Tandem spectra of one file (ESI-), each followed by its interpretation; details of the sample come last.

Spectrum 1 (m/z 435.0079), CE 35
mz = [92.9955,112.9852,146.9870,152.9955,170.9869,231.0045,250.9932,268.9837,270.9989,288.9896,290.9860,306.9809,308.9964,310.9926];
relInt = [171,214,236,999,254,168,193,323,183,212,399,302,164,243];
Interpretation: No confident formula. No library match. The spectrum may be mixed. Retention 814 s.

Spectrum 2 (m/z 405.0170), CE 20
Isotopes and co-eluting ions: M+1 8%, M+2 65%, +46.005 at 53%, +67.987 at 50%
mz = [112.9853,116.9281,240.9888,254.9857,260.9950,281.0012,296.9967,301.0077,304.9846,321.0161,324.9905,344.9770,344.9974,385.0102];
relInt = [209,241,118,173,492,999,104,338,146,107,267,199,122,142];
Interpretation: Losses from the precursor: HF to 385.0102. No confident formula. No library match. Retention 813 s.

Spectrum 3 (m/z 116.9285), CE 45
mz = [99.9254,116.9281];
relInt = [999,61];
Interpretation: Likely inorganic or metal-containing ion. This scan alone may not settle the call. Estimated probability 0.78. Retention 816 s.

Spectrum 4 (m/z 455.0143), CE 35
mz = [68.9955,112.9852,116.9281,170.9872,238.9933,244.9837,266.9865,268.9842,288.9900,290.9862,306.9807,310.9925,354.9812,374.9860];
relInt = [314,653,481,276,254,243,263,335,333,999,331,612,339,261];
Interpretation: No confident formula. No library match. The spectrum may be mixed. Retention 814 s.

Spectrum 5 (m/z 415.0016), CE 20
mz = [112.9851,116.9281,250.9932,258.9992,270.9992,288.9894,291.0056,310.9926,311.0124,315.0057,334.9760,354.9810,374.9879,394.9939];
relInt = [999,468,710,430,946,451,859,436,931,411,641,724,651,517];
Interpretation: Losses from the precursor: HF to 394.9939. No confident formula. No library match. The spectrum may be mixed. Retention 818 s.

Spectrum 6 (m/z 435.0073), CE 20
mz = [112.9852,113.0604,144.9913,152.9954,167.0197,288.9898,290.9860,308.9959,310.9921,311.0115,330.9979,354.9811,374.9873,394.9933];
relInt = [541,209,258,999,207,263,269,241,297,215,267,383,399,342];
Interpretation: No confident formula. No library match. The spectrum may be mixed. Retention 819 s.

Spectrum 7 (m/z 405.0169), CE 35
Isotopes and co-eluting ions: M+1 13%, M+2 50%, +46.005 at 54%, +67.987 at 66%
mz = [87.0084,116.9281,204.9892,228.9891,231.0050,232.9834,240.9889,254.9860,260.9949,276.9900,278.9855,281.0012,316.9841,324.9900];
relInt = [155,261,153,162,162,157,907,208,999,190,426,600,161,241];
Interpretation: Likely metal adduct ion. Estimated probability 0.64. Retention 818 s.

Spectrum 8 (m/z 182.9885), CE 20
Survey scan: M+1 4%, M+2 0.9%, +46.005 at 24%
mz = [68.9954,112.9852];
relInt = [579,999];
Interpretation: Composition C3HF6O2-; not identified further. Estimated probability 0.92. Retention 815 s.
Peaks: m/z 68.9954 CF3-; m/z 112.9852 C2F3O2- (CHF3 lost)

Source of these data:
Organism or sample type: Homo sapiens
MS platform: Thermo Orbitrap Fusion Lumos Tribrid
Preparation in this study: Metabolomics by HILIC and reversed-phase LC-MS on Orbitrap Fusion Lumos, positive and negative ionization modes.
Material: CAR-T cells
Treatment: rapamycin (mTOR inhibitor)
Method: reversed-phase negative mode
Health: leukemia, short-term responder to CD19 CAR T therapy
Sample metadata: outcome: Short term responders
Study: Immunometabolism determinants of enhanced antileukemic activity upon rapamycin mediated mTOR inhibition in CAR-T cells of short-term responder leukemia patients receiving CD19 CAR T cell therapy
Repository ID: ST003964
